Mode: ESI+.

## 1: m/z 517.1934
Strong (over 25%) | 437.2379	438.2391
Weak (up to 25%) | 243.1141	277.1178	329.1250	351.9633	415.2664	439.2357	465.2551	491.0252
Best ion formula, uncertain: C18H38NaO13S+. Another ion of the same compound would help confirm this. Retention 2.4 min.

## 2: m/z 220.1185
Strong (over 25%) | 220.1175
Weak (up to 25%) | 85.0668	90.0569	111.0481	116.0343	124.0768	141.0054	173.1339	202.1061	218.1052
Ion formula C9H18NO5+; adduct and structure open. Retention 0.9 min.

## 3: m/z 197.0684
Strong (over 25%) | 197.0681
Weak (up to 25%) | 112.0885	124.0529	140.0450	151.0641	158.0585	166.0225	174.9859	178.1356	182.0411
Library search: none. Formula: undetermined. Retention 1.3 min.

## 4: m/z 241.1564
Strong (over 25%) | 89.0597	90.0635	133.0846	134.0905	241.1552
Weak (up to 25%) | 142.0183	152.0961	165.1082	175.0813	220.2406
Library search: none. Formula: undetermined. Low-mass fragments fit 89.0597 C4H9O2+. Retention 1.8 min.

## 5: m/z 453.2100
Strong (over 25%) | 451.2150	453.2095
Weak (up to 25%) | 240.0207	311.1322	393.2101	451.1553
Ion formula C18H38KO10+; adduct and structure open. Another ion of the same compound would help confirm this. Retention 2.6 min.

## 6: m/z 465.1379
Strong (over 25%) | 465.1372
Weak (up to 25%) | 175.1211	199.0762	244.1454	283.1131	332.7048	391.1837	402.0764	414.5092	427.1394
Best ion formula, uncertain: C20H26NaO11+. A better scan would help confirm this. Retention 2.1 min.

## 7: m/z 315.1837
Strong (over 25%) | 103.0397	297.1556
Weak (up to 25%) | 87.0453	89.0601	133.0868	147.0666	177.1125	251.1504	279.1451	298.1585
Probably not a sample metabolite as such: magnesium adduct ion, MgC15H31O3S+. Confidence 0.50. Retention 2.2 min.

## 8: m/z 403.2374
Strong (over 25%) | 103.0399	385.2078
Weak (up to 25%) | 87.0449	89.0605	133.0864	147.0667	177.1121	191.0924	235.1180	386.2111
Probably not a sample metabolite as such: magnesium adduct ion, MgC14H36N4O6Na+. Confidence 0.73. Retention 2.5 min.

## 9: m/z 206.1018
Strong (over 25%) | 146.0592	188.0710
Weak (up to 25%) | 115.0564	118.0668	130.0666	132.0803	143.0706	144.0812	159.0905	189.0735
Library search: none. Formula: undetermined. Low-mass fragments fit 144.0812 C10H10N+. Retention 1.4 min.

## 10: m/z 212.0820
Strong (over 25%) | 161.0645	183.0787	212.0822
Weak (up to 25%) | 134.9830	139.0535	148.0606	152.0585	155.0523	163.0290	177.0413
Best ion formula, uncertain: C12H10N3O+. A better scan would help confirm this. Retention 2.5 min.

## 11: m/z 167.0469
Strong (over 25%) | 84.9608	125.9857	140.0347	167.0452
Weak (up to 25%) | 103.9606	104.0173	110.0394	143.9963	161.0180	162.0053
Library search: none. Formula: undetermined. Precursor loses HCN to 140.0347. Low-mass fragments fit 140.0347 C6H6NO3+. Retention 1.0 min.

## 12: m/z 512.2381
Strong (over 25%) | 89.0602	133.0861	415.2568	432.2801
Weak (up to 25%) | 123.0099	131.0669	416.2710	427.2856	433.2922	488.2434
Best ion formula, uncertain: C18H42NO13S+. A better scan would help confirm this. Retention 2.4 min.

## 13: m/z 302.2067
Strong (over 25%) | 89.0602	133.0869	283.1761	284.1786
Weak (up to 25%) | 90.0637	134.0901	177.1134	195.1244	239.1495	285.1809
Probably not a sample metabolite as such: magnesium adduct ion, MgC16H31O2Na+. Confidence 0.53. Retention 2.2 min.

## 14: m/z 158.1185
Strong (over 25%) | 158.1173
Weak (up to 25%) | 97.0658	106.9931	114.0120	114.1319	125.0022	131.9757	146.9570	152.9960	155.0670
Ion formula C8H16NO2+; adduct and structure open. A better scan would help confirm this. Retention 2.3 min.

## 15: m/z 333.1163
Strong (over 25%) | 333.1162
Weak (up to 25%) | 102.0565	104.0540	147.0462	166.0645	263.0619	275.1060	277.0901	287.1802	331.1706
Best ion formula, uncertain: C12H22NaO9+. A better scan would help confirm this. Retention 2.2 min.

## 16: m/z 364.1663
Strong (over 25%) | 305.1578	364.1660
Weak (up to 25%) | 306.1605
Best ion formula, uncertain: C21H22N3O3+. A better scan would help confirm this. Retention 2.4 min.

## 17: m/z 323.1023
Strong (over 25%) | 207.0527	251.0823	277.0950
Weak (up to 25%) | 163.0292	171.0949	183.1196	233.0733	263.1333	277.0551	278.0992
Best ion formula, uncertain: C18H15N2O4+. A better scan would help confirm this. Confidence 0.73. Retention 1.8 min.

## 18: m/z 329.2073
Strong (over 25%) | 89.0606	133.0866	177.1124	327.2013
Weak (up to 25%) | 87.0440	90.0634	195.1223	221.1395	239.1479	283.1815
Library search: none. Formula: undetermined. Low-mass fragments fit 87.0440 C4H7O2+. Retention 2.4 min.

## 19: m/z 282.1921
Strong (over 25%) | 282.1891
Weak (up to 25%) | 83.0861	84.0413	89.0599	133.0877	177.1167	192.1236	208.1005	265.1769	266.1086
Best ion formula, uncertain: C12H28NO6+. A better scan would help confirm this. Retention 2.4 min.

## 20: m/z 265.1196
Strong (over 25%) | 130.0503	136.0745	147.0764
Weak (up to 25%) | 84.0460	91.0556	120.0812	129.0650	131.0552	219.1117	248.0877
Tentatively Phenylacetylglutamine, NC(=O)CCC(NC(=O)Cc1ccccc1)C(=O)O (C13H16N2O4, [M+H]+). A better scan would help confirm this. Confidence 0.51. Retention 2.1 min.
Possible structures for C13H16N2O4 [M+H]+ (probability): Phenylacetylglutamine, NC(=O)CCC(NC(=O)Cc1ccccc1)C(=O)O: 0.51; none of these: 0.49

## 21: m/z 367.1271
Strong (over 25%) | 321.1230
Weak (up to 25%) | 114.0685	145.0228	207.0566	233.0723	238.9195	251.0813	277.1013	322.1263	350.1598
Best ion formula, uncertain: C18H18F3N2O3+. A better scan would help confirm this. Retention 2.1 min.

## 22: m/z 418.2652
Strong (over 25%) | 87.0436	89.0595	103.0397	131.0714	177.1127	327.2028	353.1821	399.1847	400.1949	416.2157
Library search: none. Formula: undetermined. Precursor loses C3H9NO2 to 327.2028. Low-mass fragments fit 103.0397 C4H7O3+, 89.0595 C4H9O2+, 87.0436 C4H7O2+. Retention 2.5 min.

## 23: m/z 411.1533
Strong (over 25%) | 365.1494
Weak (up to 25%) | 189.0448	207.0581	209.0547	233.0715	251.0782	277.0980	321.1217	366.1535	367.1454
C22H23N2O6+; most likely C22H22N2O6 as [M+H]+. No structure assigned. A better scan would help confirm this. Confidence 0.72. Retention 2.3 min.
Possible structures for C22H22N2O6 [M+H]+ (probability): COc1cccc(C2NC(C)(C(=O)O)C3C(=O)N(Cc4ccccc4)C(=O)C23)c1O: 0.14; COc1cccc(C2NC(Cc3ccccc3)(C(=O)O)C3C(=O)N(C)C(=O)C23)c1O: 0.14; CCC1(C(=O)O)NC(c2cccc(OC)c2O)C2C(=O)N(c3ccccc3)C(=O)C21: 0.10; none of these: 0.62

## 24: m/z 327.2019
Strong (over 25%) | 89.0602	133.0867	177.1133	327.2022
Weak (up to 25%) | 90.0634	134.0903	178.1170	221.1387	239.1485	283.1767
Best ion formula, uncertain: C14H31O8+. A better scan would help confirm this. Retention 2.4 min.

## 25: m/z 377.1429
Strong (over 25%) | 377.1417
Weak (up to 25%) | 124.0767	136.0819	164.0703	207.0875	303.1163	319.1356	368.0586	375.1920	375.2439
Best ion formula, uncertain: C14H26NaO10+. A better scan would help confirm this. Retention 2.4 min.

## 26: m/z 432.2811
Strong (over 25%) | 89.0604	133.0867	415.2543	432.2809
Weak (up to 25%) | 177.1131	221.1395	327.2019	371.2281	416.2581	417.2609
Main product ions: 415.2543 C18H39O10+, 89.0604 C4H9O2+. [M+NH4]+ of C18H38O10, probably Nonaethylene glycol, OCCOCCOCCOCCOCCOCCOCCOCCOCCO. Likely class: Organooxygen compounds. Confidence 0.87. Retention 2.6 min.
Possible structures for C18H38O10 [M+NH4]+ (probability): Nonaethylene glycol, OCCOCCOCCOCCOCCOCCOCCOCCOCCO: 0.87; none of these: 0.13

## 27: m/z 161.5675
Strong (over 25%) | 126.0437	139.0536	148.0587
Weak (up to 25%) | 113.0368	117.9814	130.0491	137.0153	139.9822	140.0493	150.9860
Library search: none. Formula: undetermined. Retention 2.1 min.

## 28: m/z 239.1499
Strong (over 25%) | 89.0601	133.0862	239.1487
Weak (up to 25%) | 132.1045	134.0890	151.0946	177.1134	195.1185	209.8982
[M+H]+ of C10H22O6, probably pentaethylene glycol, OCCOCCOCCOCCOCCO. Likely class: Organooxygen compounds. A better scan would help confirm this. Confidence 0.82. Retention 1.7 min.
Possible structures for C10H22O6 [M+H]+ (probability): pentaethylene glycol, OCCOCCOCCOCCOCCO: 0.82; none of these: 0.18

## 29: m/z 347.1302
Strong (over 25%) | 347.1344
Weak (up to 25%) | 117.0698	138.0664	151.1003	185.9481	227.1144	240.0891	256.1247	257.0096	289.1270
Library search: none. Formula: undetermined. Low-mass fragments fit 117.0698 C9H9+. Retention 2.6 min.

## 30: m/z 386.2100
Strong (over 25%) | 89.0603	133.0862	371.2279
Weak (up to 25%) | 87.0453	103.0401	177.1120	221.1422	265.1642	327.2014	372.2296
Probably not a sample metabolite as such: magnesium adduct ion, MgC13H34N2O9+. A better scan would help confirm this. Confidence 0.73. Retention 2.5 min.

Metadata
Organism or sample type: Homo sapiens
MS platform: maXis impact HD
This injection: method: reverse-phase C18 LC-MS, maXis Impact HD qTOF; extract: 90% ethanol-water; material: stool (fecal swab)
Title: American Gut Phase 1 - Metabolomics
Repository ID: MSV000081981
